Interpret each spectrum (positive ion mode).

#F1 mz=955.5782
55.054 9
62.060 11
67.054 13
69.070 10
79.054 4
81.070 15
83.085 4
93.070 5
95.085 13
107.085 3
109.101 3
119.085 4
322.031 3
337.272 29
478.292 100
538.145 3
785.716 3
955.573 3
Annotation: Probably LPE 18:2, C23H44NO7P, as [2M+H]+. Another ion of the same compound would help confirm this. Retention time: 7.3 min.
Peaks: 55.054 = C4H7+; 62.060 = C2H8NO+; 67.054 = C5H7+; 69.070 = C5H9+; 79.054 = C6H7+; 81.070 = C6H9+; 93.070 = C7H9+; 95.085 = C7H11+; 337.272 = C21H37O3+; 478.292 = C23H45NO7P+; 955.573 = C46H89N2O14P2+ precursor

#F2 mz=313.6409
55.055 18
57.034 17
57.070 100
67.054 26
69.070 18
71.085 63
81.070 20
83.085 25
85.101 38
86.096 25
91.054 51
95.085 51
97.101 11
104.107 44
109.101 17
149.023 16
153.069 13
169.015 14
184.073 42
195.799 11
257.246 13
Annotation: By mass alone: 109.101 C8H13+, 104.107 C5H14NO+, 97.101 C7H13+, 95.085 C7H11+, 91.054 C7H7+, 86.096 C5H12N+, 85.101 C6H13+, 83.085 C6H11+, 81.070 C6H9+, 71.085 C5H11+, 69.070 C5H9+, 67.054 C5H7+, 57.070 C4H9+, 57.034 C3H5O+, 55.055 C4H7+. Often a marker: 104.107 (choline), 91.054 (benzyl or tropylium); isomers are possible. Retention time: 7.5 min.

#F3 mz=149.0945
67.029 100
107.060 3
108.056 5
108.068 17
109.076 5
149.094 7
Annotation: By mass alone: 109.076 C6H9N2+. Retention time: 8.9 min.

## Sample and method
Species: Mus musculus
Acquired on: Q Exactive
Dataset: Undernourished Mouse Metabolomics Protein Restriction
